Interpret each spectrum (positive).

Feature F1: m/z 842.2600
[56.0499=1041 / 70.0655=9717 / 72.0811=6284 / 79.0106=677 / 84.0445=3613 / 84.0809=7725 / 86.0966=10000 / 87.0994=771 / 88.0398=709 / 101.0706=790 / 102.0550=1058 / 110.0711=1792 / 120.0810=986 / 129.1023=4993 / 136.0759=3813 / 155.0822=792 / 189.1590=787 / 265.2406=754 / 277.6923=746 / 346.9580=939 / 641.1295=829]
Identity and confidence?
Fragments with one fitting formula: 136.0759 C8H10NO+, 129.1023 C6H13N2O+, 110.0711 C5H8N3+, 86.0966 C5H12N+, 84.0809 C5H10N+, 84.0445 C4H6NO+, 72.0811 C4H10N+, 70.0655 C4H8N+. Possible markers: 136.0759 (tyrosine immonium), 110.0711 (histidine immonium), 86.0966 (leucine or isoleucine immonium). It comes off at 4.4 min.

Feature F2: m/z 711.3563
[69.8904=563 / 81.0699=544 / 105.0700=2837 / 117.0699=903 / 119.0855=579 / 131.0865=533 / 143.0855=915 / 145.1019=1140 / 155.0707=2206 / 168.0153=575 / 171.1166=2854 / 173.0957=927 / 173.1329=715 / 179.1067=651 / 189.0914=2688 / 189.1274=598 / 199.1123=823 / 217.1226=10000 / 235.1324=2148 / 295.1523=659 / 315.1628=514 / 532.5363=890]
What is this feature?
Fragments with one fitting formula: 173.1329 C13H17+, 171.1166 C13H15+, 155.0707 C8H11O3+, 145.1019 C11H13+, 143.0855 C11H11+, 119.0855 C9H11+, 117.0699 C9H9+, 105.0700 C8H9+. Tentative formulas, best first: C34H56NaO14+ (score 0.28, explains 89%); C36H55O14+ (score 0.11, explains 86%). It comes off at 7.1 min.

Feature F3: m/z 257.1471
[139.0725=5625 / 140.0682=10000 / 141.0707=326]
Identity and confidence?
Ion formula C10H22N2NaO4+; adduct and structure open. This scan alone may not settle the call. It comes off at 2.8 min.

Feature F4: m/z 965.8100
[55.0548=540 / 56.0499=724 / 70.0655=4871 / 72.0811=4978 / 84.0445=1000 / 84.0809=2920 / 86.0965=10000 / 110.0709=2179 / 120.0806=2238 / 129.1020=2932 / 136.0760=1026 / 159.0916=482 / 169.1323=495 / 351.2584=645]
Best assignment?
Fragments with one fitting formula: 136.0760 C8H10NO+, 129.1020 C6H13N2O+, 120.0806 C8H10N+, 110.0709 C5H8N3+, 86.0965 C5H12N+, 84.0809 C5H10N+, 72.0811 C4H10N+, 70.0655 C4H8N+. Possible markers: 120.0806 (phenylalanine immonium), 110.0709 (histidine immonium), 86.0965 (leucine or isoleucine immonium). It comes off at 5.6 min.

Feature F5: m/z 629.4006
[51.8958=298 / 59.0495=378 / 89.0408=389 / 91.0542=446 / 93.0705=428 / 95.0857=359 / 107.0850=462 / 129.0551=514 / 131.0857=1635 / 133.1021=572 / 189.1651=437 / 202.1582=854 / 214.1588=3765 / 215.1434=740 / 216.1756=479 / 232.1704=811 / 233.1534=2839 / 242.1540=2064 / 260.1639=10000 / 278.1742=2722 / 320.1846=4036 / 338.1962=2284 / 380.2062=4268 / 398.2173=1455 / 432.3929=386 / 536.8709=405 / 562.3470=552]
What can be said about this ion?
Fragments with one fitting formula: 131.0857 C10H11+, 129.0551 C6H9O3+. It comes off at 7.4 min.

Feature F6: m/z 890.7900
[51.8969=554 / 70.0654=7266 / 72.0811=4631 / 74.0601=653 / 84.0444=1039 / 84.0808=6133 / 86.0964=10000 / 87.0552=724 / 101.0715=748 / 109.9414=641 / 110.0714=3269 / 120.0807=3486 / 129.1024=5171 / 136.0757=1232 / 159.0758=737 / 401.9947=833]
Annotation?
Fragments with one fitting formula: 136.0757 C8H10NO+, 129.1024 C6H13N2O+, 120.0807 C8H10N+, 110.0714 C5H8N3+, 86.0964 C5H12N+, 84.0808 C5H10N+, 72.0811 C4H10N+, 70.0654 C4H8N+. Possible markers: 120.0807 (phenylalanine immonium), 110.0714 (histidine immonium), 86.0964 (leucine or isoleucine immonium). It comes off at 4.4 min.

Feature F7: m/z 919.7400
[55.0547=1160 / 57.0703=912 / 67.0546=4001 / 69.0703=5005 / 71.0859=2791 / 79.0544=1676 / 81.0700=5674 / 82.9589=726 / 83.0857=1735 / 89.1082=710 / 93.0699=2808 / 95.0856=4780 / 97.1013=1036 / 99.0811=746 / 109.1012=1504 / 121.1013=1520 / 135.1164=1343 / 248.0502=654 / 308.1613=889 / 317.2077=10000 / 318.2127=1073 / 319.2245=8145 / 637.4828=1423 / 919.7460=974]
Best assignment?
Best ion formula, uncertain: C57H100NaO7+. It comes off at 10.6 min.

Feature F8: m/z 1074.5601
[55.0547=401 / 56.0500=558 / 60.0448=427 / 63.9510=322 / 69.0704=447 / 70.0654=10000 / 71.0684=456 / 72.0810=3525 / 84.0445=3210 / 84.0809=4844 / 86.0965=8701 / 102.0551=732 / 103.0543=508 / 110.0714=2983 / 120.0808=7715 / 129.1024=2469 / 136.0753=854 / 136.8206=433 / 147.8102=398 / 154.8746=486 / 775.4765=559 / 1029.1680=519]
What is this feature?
Fragments with one fitting formula: 129.1024 C6H13N2O+, 120.0808 C8H10N+, 110.0714 C5H8N3+, 86.0965 C5H12N+, 84.0809 C5H10N+, 84.0445 C4H6NO+, 72.0810 C4H10N+, 70.0654 C4H8N+. Possible markers: 120.0808 (phenylalanine immonium), 110.0714 (histidine immonium), 86.0965 (leucine or isoleucine immonium). It comes off at 4.6 min.

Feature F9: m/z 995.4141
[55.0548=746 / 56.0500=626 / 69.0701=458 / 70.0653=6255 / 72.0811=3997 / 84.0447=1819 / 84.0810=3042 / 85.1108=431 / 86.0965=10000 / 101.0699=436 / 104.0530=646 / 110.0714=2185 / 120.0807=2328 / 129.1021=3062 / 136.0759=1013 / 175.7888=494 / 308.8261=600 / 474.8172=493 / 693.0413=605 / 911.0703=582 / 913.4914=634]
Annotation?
Fragments with one fitting formula: 129.1021 C6H13N2O+, 120.0807 C8H10N+, 110.0714 C5H8N3+, 86.0965 C5H12N+, 84.0810 C5H10N+, 84.0447 C4H6NO+, 72.0811 C4H10N+, 70.0653 C4H8N+. Possible markers: 120.0807 (phenylalanine immonium), 110.0714 (histidine immonium), 86.0965 (leucine or isoleucine immonium). It comes off at 5.3 min.

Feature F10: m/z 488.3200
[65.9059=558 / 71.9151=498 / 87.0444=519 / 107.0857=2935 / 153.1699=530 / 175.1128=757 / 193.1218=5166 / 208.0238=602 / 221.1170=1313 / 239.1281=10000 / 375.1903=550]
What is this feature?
Fragments with one fitting formula: 107.0857 C8H11+, 87.0444 C4H7O2+. Tentative formulas, best first: C25H46NO8+ (score 0.24, explains 78%). It comes off at 6.9 min.

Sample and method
Species: Mus musculus
MS platform: Q Exactive
Preparation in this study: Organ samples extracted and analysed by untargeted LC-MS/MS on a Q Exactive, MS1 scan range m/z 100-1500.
Sample metadata: material: lung; sex: female
Data set: ABX 3D Mouse Plates 22-28
Tags: 3DMouse
